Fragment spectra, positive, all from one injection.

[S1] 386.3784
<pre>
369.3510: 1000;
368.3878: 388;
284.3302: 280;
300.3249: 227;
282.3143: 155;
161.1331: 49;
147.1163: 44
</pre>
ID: Likely formula C27H47N ([M+H]+, ion C27H48N+). Retention 6.0 min.
Chance of each structure for C27H47N [M+H]+: CC(C)CCCC(C)C1CCC2C3CC=C4CC(N)CCC4(C)C3CCC12C 48%; none of these 52%
Peak formulas, by exact mass: 369.3510 = C27H45+ (loss of NH3); 284.3302 = C19H42N+ (loss of C8H6); 282.3143 = C19H40N+ (loss of C8H8); 161.1331 = C12H17+; 147.1163 = C11H15+

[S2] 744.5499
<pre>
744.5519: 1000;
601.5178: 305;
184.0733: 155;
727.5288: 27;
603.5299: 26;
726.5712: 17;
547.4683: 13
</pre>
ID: Best ion formula, uncertain: C41H79NO8P+. Retention 6.0 min.
Peak formulas, by exact mass: 744.5519 = precursor; 727.5288 = C41H76O8P+ (loss of NH3); 603.5299 = C39H71O4+ (loss of C2H8NO4P); 601.5178 = C39H69O4+ (loss of C2H10NO4P); 547.4683 = C35H63O4+ (loss of C6H16NO4P); 184.0733 = C5H15NO4P+

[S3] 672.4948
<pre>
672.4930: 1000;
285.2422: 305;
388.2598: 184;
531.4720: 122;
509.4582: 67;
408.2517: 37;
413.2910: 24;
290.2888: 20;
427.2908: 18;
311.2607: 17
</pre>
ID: Likely formula C37H70NO7P ([M+H]+, ion C37H71NO7P+). This scan alone may not settle the call. Retention 6.1 min.
Peak formulas, by exact mass: 672.4930 = precursor; 408.2517 = C19H39NO6P+; 388.2598 = C20H39NO4P+; 285.2422 = C17H33O3+

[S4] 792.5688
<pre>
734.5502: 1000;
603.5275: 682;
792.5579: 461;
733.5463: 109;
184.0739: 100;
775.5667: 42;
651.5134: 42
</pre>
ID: The ion is C42H83NO10P+. Retention 6.1 min.

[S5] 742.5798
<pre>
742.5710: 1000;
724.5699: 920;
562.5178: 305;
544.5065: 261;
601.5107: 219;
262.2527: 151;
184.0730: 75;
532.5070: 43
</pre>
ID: Precursor loses H2O to 724.5699, C6H12O6 to 562.5178. No confident formula. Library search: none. Retention 6.1 min.

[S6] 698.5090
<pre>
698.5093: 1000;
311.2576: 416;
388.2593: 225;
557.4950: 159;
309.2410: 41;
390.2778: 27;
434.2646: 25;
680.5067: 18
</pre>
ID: A weak lead: PE O-34:4, C39H72NO7P, [M+H]+. Retention 6.2 min.
Peak formulas, by exact mass: 698.5093 = precursor; 557.4950 = C37H65O3+ (loss of C2H8NO4P); 434.2646 = C21H41NO6P+; 390.2778 = C20H41NO4P+; 388.2593 = C20H39NO4P+; 311.2576 = C19H35O3+; 309.2410 = C19H33O3+

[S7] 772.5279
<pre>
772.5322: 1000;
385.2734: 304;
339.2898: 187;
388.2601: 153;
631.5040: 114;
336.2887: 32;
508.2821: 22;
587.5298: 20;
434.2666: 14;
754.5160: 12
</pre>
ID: Probably PE O-40:9, C45H74NO7P, as [M+H]+. Retention 6.2 min.
Peak formulas, by exact mass: 772.5322 = precursor; 754.5160 = C45H73NO6P+ (loss of H2O); 508.2821 = C27H43NO6P+; 388.2601 = C20H39NO4P+; 385.2734 = C25H37O3+; 339.2898 = C21H39O3+; 336.2887 = C21H38NO2+

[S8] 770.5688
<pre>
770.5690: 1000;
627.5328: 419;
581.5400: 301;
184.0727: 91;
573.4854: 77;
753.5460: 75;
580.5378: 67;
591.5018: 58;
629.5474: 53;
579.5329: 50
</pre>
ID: Best ion formula, uncertain: C43H81NO8P+. This scan alone may not settle the call. Retention 6.3 min.
Peak formulas, by exact mass: 770.5690 = precursor; 753.5460 = C43H78O8P+ (loss of NH3); 629.5474 = C41H73O4+ (loss of C2H8NO4P); 627.5328 = C41H71O4+ (loss of C2H10NO4P); 579.5329 = C37H71O4+ (loss of C6H10NO4P); 573.4854 = C37H65O4+ (loss of C6H16NO4P); 184.0727 = C5H15NO4P+

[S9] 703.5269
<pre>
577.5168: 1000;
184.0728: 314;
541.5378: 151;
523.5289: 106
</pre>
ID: Candidate ion formulas, none certain: C38H75N2O7S+, score 0.09. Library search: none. Retention 6.3 min.

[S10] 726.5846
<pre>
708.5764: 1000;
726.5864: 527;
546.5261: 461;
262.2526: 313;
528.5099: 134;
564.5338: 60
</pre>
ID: A weak lead: HexCer 36:2;O2, C42H79NO8, [M+H]+. Retention 6.3 min.
Peak formulas, by exact mass: 726.5864 = precursor; 708.5764 = C42H78NO7+ (loss of H2O); 564.5338 = C36H70NO3+ (loss of C6H10O5); 546.5261 = C36H68NO2+ (loss of C6H12O6); 262.2526 = C18H32N+

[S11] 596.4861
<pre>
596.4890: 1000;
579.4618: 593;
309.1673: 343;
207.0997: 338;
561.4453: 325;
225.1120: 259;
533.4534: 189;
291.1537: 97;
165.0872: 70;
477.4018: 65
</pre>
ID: Best ion formula, uncertain: C35H66NO6+. Retention 6.4 min.
Peak formulas, by exact mass: 596.4890 = precursor; 579.4618 = C35H63O6+ (loss of NH3); 533.4534 = C34H61O4+ (loss of CH5NO2); 309.1673 = C17H25O5+; 225.1120 = C12H17O4+

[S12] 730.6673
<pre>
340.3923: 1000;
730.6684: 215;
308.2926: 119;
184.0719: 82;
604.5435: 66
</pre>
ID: Candidate ion formulas, none certain: C47H88NO4+, score 0.64. If C47H88NO4+: fragment formulas: 340.3923 C23H50N+, 308.2926 C20H38NO+. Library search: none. Retention 6.4 min.

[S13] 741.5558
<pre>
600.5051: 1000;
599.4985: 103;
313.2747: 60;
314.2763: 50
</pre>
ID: Best ion formula, uncertain: C42H79NO7P+. The selected precursor is its M+1 isotope peak. Retention 6.4 min.

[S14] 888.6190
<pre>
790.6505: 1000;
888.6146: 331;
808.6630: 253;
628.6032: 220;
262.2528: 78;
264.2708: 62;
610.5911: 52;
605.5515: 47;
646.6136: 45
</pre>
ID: A weak lead: SHexCer 42:3;O2, C48H89NO11S, [M+H]+. Retention 6.4 min.
Peak formulas, by exact mass: 888.6146 = precursor; 808.6630 = C48H90NO8+ (loss of SO3); 790.6505 = C48H88NO7+ (loss of H2O4S); 646.6136 = C42H80NO3+; 605.5515 = C39H73O4+; 262.2528 = C18H32N+

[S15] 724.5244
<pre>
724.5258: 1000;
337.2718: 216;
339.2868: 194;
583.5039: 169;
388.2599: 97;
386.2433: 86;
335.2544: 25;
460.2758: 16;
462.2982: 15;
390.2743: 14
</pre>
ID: A weak lead: PE O-36:5, C41H74NO7P, [M+H]+. Retention 6.4 min.
Peak formulas, by exact mass: 724.5258 = precursor; 583.5039 = C39H67O3+ (loss of C2H8NO4P); 462.2982 = C23H45NO6P+; 390.2743 = C20H41NO4P+; 388.2599 = C20H39NO4P+; 386.2433 = C20H37NO4P+; 339.2868 = C21H39O3+; 337.2718 = C21H37O3+

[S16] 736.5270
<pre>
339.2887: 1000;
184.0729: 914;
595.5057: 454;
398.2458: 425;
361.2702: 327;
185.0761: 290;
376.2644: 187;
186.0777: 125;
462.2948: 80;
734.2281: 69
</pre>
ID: Best ion formula, uncertain: C42H75NO7P+. Retention 6.5 min.
Peak formulas, by exact mass: 462.2948 = C23H45NO6P+; 376.2644 = C26H34NO+; 339.2887 = C21H39O3+; 184.0729 = C5H15NO4P+

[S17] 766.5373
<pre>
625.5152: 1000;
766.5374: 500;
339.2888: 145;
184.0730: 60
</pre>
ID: The ion is C43H77NO8P+. Retention 6.5 min.

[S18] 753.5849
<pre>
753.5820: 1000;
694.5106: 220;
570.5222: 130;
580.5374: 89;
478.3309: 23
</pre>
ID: Likely formula C41H83N2O6P ([M+Na]+, ion C41H83N2NaO6P+). Retention 6.5 min.
Peak formulas, by exact mass: 753.5820 = precursor; 694.5106 = C38H74NNaO6P+ (loss of C3H9N); 478.3309 = C24H49NO6P+

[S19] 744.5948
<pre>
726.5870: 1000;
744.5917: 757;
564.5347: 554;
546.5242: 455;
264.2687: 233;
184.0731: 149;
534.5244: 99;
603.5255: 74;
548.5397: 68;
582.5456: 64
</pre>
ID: A weak lead: HexCer 36:1;O3, C42H81NO9, [M+H]+. Retention 6.6 min.
Peak formulas, by exact mass: 744.5917 = precursor; 726.5870 = C42H80NO8+ (loss of H2O); 582.5456 = C36H72NO4+ (loss of C6H10O5); 564.5347 = C36H70NO3+ (loss of C6H12O6); 548.5397 = C36H70NO2+ (loss of C6H12O7); 546.5242 = C36H68NO2+ (loss of C6H14O7); 534.5244 = C35H68NO2+; 264.2687 = C18H34N+; 184.0731 = C9H12O4+•

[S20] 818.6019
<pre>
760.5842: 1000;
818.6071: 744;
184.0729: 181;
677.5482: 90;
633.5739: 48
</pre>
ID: Best ion formula, uncertain: C48H85NO7P+. This scan alone may not settle the call. Some main peaks are unassigned, so the spectrum may be mixed. Retention 6.6 min.

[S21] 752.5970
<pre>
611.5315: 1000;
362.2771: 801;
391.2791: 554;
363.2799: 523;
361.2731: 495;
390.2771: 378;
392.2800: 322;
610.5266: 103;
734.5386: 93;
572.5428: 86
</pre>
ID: Best ion formula, uncertain: C42H83NNaO8+. This scan alone may not settle the call. Retention 6.8 min.
Peak formulas, by exact mass: 392.2800 = C23H38NO4+; 391.2791 = C22H40NaO4+

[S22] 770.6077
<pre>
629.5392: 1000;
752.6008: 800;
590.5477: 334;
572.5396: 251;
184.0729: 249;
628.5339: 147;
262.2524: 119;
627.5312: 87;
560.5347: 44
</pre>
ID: Best ion formula, uncertain: C44H84NO9+. Likely class: Sphingolipids. This scan alone may not settle the call. Retention 6.8 min.
Peak formulas, by exact mass: 752.6008 = C44H82NO8+ (loss of H2O); 627.5312 = C41H71O4+ (loss of C3H13NO5); 590.5477 = C38H72NO3+ (loss of C6H12O6); 572.5396 = C38H70NO2+ (loss of C6H14O7); 262.2524 = C18H32N+; 184.0729 = C9H12O4+•

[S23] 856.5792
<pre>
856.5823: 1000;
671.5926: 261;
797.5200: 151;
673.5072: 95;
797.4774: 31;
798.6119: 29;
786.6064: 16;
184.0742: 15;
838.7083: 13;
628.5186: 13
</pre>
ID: Probably PC 40:6, C48H84NO8P, as [M+Na]+. This scan alone may not settle the call. Retention 6.8 min.

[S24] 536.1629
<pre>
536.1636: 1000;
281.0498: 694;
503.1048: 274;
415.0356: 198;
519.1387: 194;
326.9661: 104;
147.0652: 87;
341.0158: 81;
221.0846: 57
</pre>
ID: Reads as siloxane background ion. Retention 6.9 min.

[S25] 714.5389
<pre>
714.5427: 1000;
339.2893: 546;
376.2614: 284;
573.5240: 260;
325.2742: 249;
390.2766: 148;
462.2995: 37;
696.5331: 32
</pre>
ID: Best ion formula, uncertain: C40H77NO7P+. Retention 7.0 min.
Peak formulas, by exact mass: 714.5427 = precursor; 696.5331 = C40H75NO6P+ (loss of H2O); 573.5240 = C38H69O3+ (loss of C2H8NO4P); 462.2995 = C23H45NO6P+; 339.2893 = C21H39O3+; 325.2742 = C20H37O3+

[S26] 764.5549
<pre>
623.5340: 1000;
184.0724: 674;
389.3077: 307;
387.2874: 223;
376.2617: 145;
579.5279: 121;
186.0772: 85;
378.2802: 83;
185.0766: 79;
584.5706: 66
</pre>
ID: The ion is C44H79NO7P+. Likely class: Glycerophospholipids. Retention 7.0 min.
Peak formulas, by exact mass: 389.3077 = C28H39N+•; 387.2874 = C25H39O3+; 378.2802 = C26H36NO+; 184.0724 = C5H15NO4P+

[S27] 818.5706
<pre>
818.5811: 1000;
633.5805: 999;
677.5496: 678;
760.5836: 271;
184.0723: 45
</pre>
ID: Best ion formula, uncertain: C47H81NO8P+. This scan alone may not settle the call. Retention 7.0 min.
Peak formulas, by exact mass: 677.5496 = C45H73O4+ (loss of C2H8NO4P); 633.5805 = C41H77O4+ (loss of C6H4NO4P); 184.0723 = C5H15NO4P+

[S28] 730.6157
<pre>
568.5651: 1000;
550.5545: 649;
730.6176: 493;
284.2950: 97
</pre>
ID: Probably HexCer 36:0;O2, C42H83NO8, as [M+H]+. Retention 7.0 min.
Peak formulas, by exact mass: 730.6176 = precursor; 568.5651 = C36H74NO3+ (loss of C6H10O5); 550.5545 = C36H72NO2+ (loss of C6H12O6); 284.2950 = C18H38NO+

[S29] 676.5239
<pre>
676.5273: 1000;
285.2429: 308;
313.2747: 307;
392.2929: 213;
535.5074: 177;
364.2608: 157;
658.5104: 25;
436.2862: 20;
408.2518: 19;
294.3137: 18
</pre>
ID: A weak lead: PE O-32:1, C37H74NO7P, [M+H]+. Retention 7.1 min.
Peak formulas, by exact mass: 676.5273 = precursor; 535.5074 = C35H67O3+ (loss of C2H8NO4P); 408.2518 = C19H39NO6P+; 392.2929 = C20H43NO4P+; 313.2747 = C19H37O3+; 294.3137 = C20H40N+; 285.2429 = C17H33O3+

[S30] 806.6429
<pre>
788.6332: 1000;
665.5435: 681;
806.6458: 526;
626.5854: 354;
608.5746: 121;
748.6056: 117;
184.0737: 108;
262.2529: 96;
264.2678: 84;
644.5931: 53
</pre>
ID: The ion is C48H88NO8+. Retention 7.1 min.

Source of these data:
Source: Mus musculus
Run details: treatment: high-fat diet plus streptozotocin; material: dorsal root ganglia; strain: C57BL/6; time: 16 weeks of age
Study: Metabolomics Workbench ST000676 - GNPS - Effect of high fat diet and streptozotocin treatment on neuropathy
